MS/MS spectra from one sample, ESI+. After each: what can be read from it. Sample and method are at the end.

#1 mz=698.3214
122.097/3 132.081/4 180.102/22[C10H14NO2+] 225.139/13 257.164/6[C16H21N2O+] 271.144/13 283.144/24 284.150/14 285.158/7[C9H25N4O4S+] 287.107/4 299.137/4 299.174/4 301.154/23 302.159/4 303.169/8 325.154/17 326.160/4 378.149/5 390.148/6 408.159/13[C19H26N3O5S+] 410.176/5 450.170/100[C21H28N3O6S+] 451.175/36 452.171/6 573.237/14[C28H37N4O7S+ loss of C7H11NO] 574.244/11 575.251/8 576.259/3 698.322/21[C35H48N5O8S+ precursor]
Interpretation: Likely formula C35H47N5O8S ([M+H]+, ion C35H48N5O8S+). Likely class: Tetrapyrroles and derivatives. Elutes at 3.2 min.

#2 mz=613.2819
107.086/4 126.022/42[C2H8NO3S+] 159.117/7[C12H15+] 185.133/4 199.148/9[C15H19+] 208.064/14[C7H14NO4S+] 209.133/17 211.148/4 213.164/8[C16H21+] 225.164/3 227.143/17[C16H19O+] 227.178/7[C17H23+] 241.195/5[C18H25+] 319.242/24 320.245/7 337.252/51 338.255/14 462.268/100[C22H40NO9+ loss of C4H9NOS2] 463.271/33 464.269/6[C22H42NO7S+ loss of C4H7NO3S] 480.278/30 481.281/10 498.289/17[C23H48NO6S2+ loss of C3HNO4] 499.293/6 516.299/6[C26H46NO7S+ loss of H3NO3S]
Interpretation: Tentatively 3-Sulfocholyltaurine, CC(CCC(=O)NCCS(=O)(=O)O)C1CCC2C3C(O)CC4CC(OS(=O)(=O)O)CCC4(C)C3CC(O)C12C or a related isomer (C26H45NO10S2, [M+NH4]+). Likely class: Steroids and steroid derivatives. Elutes at 3.2 min.
Structure candidates for C26H45NO10S2 [M+NH4]+, most likely first: 3-Sulfocholyltaurine, CC(CCC(=O)NCCS(=O)(=O)O)C1CCC2C3C(O)CC4CC(OS(=O)(=O)O)CCC4(C)C3CC(O)C12C 0.28 | CC(CCC(=O)NCCS(=O)(=O)O)C1CCC2C3C(OS(=O)(=O)O)CC4CC(O)CCC4(C)C3CC(O)C12C 0.14 | CC(CCC(=O)NCCS(=O)(=O)O)C1CCC2C3C(O)CC4CC(O)CCC4(C)C3CC(OS(=O)(=O)O)C12C (in silico) 0.03 | something else 0.55

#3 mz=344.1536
60.045/7[C2H6NO+] 69.070/9[C5H9+] 72.081/6[C4H10N+] 81.070/11[C6H9+] 93.071/5[C7H9+] 95.086/14[C7H11+] 97.066/5[C6H9O+] 107.087/11 109.101/11[C8H13+] 119.086/8[C9H11+] 121.101/20[C9H13+] 123.044/13[C7H7O2+] 123.117/7[C9H15+] 126.022/20[C2H8NO3S+] 131.051/7 133.101/6[C10H13+] 135.081/9[C9H11O+] 137.060/100[C8H9O2+] 138.065/5 149.060/13[C9H9O2+ loss of C7H17NO3S] 151.077/5 159.117/6[C12H15+ loss of C4H11NO5S] 163.112/5[C11H15O+ loss of C5H11NO4S] 175.148/7[C13H19+ loss of C3H7NO5S] 177.128/22[C12H17O+ loss of C4H9NO4S] 185.097/6[C13H13O+ loss of C3H13NO4S] 191.143/10[C13H19O+ loss of C3H7NO4S] 193.159/10[C13H21O+ loss of C3H5NO4S] 203.110/8[C10H19O2S+ loss of C6H7NO3] 219.138/9[C14H19O2+ loss of C2H7NO3S] 219.178/8 221.154/27[C14H21O2+ loss of C2H5NO3S] 291.105/5[C16H19O3S+ loss of 2 H2O + NH3] 309.112/6 327.123/6 344.159/11
Interpretation: Best ion formula, uncertain: C16H26NO5S+. Elutes at 3.3 min.

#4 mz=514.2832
86.097/8[C5H12N+] 95.086/6[C7H11+] 107.086/7[C8H11+] 119.086/6[C9H11+] 126.022/100[C2H8NO3S+] 133.101/6[C10H13+] 145.101/8[C11H13+] 147.117/6[C11H15+] 157.101/5[C12H13+] 159.117/9[C12H15+] 161.132/5[C12H17+] 185.133/6[C14H17+] 199.148/9[C15H19+] 208.064/15[C7H14NO4S+] 209.133/14[C16H17+] 211.148/7[C16H19+] 213.164/9[C16H21+] 225.164/7[C17H21+] 227.143/14[C16H19O+] 227.182/6[C14H27S+] 229.158/6[C16H21O+] 243.174/6[C17H23O+] 317.226/6[C24H29+ loss of C2H15NO7S] 319.242/14[C24H31+ loss of C2H13NO7S] 335.236/20[C24H31O+ loss of C2H13NO6S] 336.240/6 337.252/28[C24H33O+ loss of C2H11NO6S] 353.247/21[C24H33O2+ loss of C2H11NO5S] 354.251/6 371.258/7[C24H35O3+ loss of C2H9NO4S] 460.253/7[C26H38NO4S+ loss of 3 H2O] 462.267/45 478.262/21[C26H40NO5S+ loss of 2 H2O] 479.266/7 480.276/6 496.272/6[C26H42NO6S+ loss of H2O]
Interpretation: Likely formula C26H43NO7S ([M+H]+, ion C26H44NO7S+). Elutes at 3.3 min.
Structure candidates for C26H43NO7S [M+H]+, most likely first: 7-oxo-taurodeoxycholate, CC(CCC(=O)NCCS(=O)(=O)O)C1CCC2C3C(=O)CC4CC(O)CCC4(C)C3CC(O)C12C 0.11 | CC(CCC(=O)NCCS(=O)(=O)O)C1CCC2C3C(=O)C(O)C4CC(O)CCC4(C)C3CCC12C (in silico) 0.06 | something else 0.83

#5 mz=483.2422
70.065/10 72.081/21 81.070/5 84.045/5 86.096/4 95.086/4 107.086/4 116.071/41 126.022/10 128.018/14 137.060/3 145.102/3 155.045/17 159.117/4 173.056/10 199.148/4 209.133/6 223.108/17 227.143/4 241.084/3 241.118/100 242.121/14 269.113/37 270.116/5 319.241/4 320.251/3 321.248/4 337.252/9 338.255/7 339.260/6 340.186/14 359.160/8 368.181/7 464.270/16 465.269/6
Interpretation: Fragments with one fitting formula: 116.071 C5H10NO2+, 84.045 C4H6NO+, 72.081 C4H10N+, 70.065 C4H8N+. No formula scored well. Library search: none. Elutes at 3.3 min.

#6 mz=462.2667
81.070/8[C6H9+] 93.070/6[C7H9+] 95.086/9[C7H11+] 105.070/9[C8H9+] 107.086/12[C8H11+] 109.101/7[C8H13+] 119.086/9[C9H11+] 121.101/6[C9H13+] 126.022/100[C2H8NO3S+] 131.086/7[C10H11+] 133.101/8[C10H13+] 145.101/10[C11H13+] 147.117/8[C11H15+] 157.101/10[C12H13+] 159.117/16[C12H15+] 161.132/7[C12H17+] 171.117/8[C13H15+] 183.117/7[C14H15+] 185.133/12[C14H17+] 199.148/20[C15H19+] 208.064/26[C7H14NO4S+] 209.133/31[C16H17+] 210.136/6 211.149/9[C16H19+] 213.164/18[C16H21+] 223.148/6[C17H19+] 225.164/8[C17H21+] 227.143/28[C16H19O+] 227.179/15[C17H23+] 241.195/10[C18H25+] 295.241/6[C22H31+ loss of C4H9NO4S] 319.242/36[C24H31+ loss of C2H9NO4S] 320.245/10 337.252/63[C24H33O+ loss of C2H7NO3S] 338.255/18 462.268/61[C26H40NO4S+ precursor]
Interpretation: Best ion formula, uncertain: C26H40NO4S+. Elutes at 3.3 min.

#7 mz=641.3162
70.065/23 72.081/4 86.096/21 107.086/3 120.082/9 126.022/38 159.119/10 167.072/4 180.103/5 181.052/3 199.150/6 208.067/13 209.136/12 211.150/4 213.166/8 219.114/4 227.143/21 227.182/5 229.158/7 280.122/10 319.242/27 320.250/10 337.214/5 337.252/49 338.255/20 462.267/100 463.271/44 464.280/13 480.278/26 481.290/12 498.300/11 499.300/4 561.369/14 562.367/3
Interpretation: Fragments with one fitting formula: 86.096 C5H12N+, 70.065 C4H8N+. Commonly read as 86.096 (leucine or isoleucine immonium), 70.065 (proline immonium), though other structures fit. No formula scored well. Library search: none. Elutes at 3.3 min.

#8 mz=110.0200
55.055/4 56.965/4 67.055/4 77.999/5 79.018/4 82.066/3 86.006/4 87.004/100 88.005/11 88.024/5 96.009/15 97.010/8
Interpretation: Reads as magnesium adduct ion (MgC2H4N3O+). This scan alone may not settle the call. Elutes at 3.3 min.

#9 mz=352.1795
81.070/13[C6H9+] 93.070/8[C7H9+] 95.086/13[C7H11+] 105.070/8[C8H9+] 107.086/31[C8H11+] 109.101/11[C8H13+] 121.101/13[C9H13+] 123.117/8[C9H15+] 126.022/100[C2H8NO3S+] 127.112/10[C8H15O+] 133.102/7[C10H13+] 145.101/9[C11H13+] 147.119/8 149.096/9[C10H13O+] 153.091/8[C9H13O2+ loss of C6H17NO4S] 157.101/11[C12H13+ loss of C3H17NO6S] 159.117/9[C12H15+ loss of C3H15NO6S] 163.150/9 165.091/9[C10H13O2+ loss of C5H17NO4S] 167.107/51[C10H15O2+ loss of C5H15NO4S] 185.133/9[C14H17+ loss of CH13NO6S] 203.107/7[C13H15O2+ loss of C2H15NO4S] 209.120/11[C9H21O3S+ loss of C6H9NO3] 211.149/11 217.122/8[C14H17O2+ loss of CH13NO4S] 231.138/24 241.123/8 259.132/48 260.136/10 271.210/12 289.180/11 305.210/7 306.172/38[C14H28NO4S+ loss of CH2O2] 307.190/14 317.217/16 334.165/17
Interpretation: Likely formula C15H29NO6S ([M+H]+, ion C15H30NO6S+). Elutes at 3.3 min.
Structure candidates for C15H29NO6S [M+H]+, most likely first: O=C(O)CCCCCCCCCCCC(=O)NCCS(=O)(=O)O (in silico) 0.16 | something else 0.84

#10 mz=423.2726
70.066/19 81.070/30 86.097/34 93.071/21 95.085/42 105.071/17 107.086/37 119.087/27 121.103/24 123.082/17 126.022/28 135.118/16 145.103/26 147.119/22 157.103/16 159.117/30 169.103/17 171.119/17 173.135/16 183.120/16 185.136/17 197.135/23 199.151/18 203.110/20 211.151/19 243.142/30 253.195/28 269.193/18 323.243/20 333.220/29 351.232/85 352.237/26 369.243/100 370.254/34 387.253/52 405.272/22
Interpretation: Mass differences fit 2 H2O to 387.253, 3 H2O to 369.243. Fragments with one fitting formula: 159.117 C12H15+, 107.086 C8H11+, 95.085 C7H11+, 93.071 C7H9+, 86.097 C5H12N+, 81.070 C6H9+, 70.066 C4H8N+. Commonly read as 86.097 (leucine or isoleucine immonium), 70.066 (proline immonium), though other structures fit. No formula scored well. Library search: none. Elutes at 3.2 min.

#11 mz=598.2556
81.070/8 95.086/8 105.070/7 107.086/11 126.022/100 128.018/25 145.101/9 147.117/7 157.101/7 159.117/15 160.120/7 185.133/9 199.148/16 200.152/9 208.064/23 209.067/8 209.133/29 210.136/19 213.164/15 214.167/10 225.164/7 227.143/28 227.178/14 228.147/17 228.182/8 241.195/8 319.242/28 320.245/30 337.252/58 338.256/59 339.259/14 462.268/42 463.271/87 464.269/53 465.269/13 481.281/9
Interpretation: Fragments with one fitting formula: 159.117 C12H15+, 157.101 C12H13+, 147.117 C11H15+, 145.101 C11H13+, 107.086 C8H11+, 105.070 C8H9+, 95.086 C7H11+, 81.070 C6H9+. No formula scored well. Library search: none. Elutes at 3.2 min.

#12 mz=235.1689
56.966/8 57.071/8[C4H9+ loss of C11H14O2] 67.055/10[C5H7+ loss of C10H16O2] 81.070/19[C6H9+ loss of C9H14O2] 93.070/21[C7H9+ loss of C8H14O2] 95.085/27[C7H11+ loss of C8H12O2] 105.070/20[C8H9+ loss of C7H14O2] 107.086/37[C8H11+ loss of C7H12O2] 109.101/16[C8H13+ loss of C7H10O2] 113.964/68 119.086/64[C9H11+ loss of C6H12O2] 121.101/17[C9H13+ loss of C6H10O2] 131.974/41 133.102/28[C10H13+ loss of C5H10O2] 135.117/20[C10H15+ loss of C5H8O2] 137.096/28[C9H13O+ loss of C6H10O] 147.117/20[C11H15+ loss of C4H8O2] 157.103/11 159.117/14[C12H15+ loss of C3H8O2] 161.135/8 163.077/24 172.083/31 173.133/17[C13H17+ loss of C2H6O2] 175.112/30[C12H15O+ loss of C3H8O] 175.148/49[C13H19+ loss of C2H4O2] 179.109/13 180.080/21 185.075/8 189.130/9 189.164/27[C14H21+ loss of CH2O2] 194.081/13 199.148/15[C15H19+ loss of 2 H2O] 211.932/13 217.159/92[C15H21O+ loss of H2O] 218.166/18[C15H22O+•] 235.169/100[C15H23O2+ precursor]
Interpretation: Likely formula C15H22O2 ([M+H]+, ion C15H23O2+). Elutes at 3.3 min.
Structure candidates for C15H22O2 [M+H]+, most likely first: Valerenic acid, CC(=CC1CCC(C)C2CCC(C)=C12)C(=O)O 0.20 | something else 0.80

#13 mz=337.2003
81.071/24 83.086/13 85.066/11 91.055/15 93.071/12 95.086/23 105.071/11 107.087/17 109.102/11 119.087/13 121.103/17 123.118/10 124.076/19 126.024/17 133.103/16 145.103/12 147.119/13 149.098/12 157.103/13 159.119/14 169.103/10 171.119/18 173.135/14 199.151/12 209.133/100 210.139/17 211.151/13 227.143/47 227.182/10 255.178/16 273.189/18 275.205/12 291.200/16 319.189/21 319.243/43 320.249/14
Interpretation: Best ion formula, uncertain: C19H29O5+. Elutes at 3.3 min.

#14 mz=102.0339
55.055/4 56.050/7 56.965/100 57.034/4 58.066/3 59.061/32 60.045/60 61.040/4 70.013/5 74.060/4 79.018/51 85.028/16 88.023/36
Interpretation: No formula scored well. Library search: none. Elutes at 3.3 min.

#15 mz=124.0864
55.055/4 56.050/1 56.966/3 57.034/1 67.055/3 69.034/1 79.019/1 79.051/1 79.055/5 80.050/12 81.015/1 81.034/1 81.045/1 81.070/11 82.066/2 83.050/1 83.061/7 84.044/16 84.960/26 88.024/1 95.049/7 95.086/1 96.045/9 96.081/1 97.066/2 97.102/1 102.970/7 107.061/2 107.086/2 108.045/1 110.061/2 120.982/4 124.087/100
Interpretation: Best ion formula, uncertain: C6H10N3+. Elutes at 3.3 min.

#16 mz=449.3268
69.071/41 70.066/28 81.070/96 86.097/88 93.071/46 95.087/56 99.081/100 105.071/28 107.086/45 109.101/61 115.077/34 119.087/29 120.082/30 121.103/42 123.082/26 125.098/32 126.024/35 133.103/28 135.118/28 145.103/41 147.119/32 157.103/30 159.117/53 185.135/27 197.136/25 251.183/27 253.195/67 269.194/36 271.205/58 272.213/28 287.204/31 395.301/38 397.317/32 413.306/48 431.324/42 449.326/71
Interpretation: Mass differences fit 2 H2O to 413.306. Fragments with one fitting formula: 159.117 C12H15+, 109.101 C8H13+, 107.086 C8H11+, 99.081 C6H11O+, 95.087 C7H11+, 93.071 C7H9+, 86.097 C5H12N+, 81.070 C6H9+, 70.066 C4H8N+, 69.071 C5H9+. Commonly read as 86.097 (leucine or isoleucine immonium), 70.066 (proline immonium), though other structures fit. No formula scored well. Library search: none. Elutes at 3.3 min.

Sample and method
Sample origin: Mus musculus
MS platform: Q-Exactive
Preparation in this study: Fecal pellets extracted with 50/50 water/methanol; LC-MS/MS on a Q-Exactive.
This injection: genotype: LDLR knockout; dose: 8 weeks; treatment: room air control; time: collection 13; medium: high-fat diet; extract: 50/50 water/methanol; latitude and longitude as deposited: 32.84 N, 117.26 W; setting: On counter; material: feces; cage: 3
Dataset: Mouse Fecal Metabolites
Tags: Mouse, Fecal, Feces
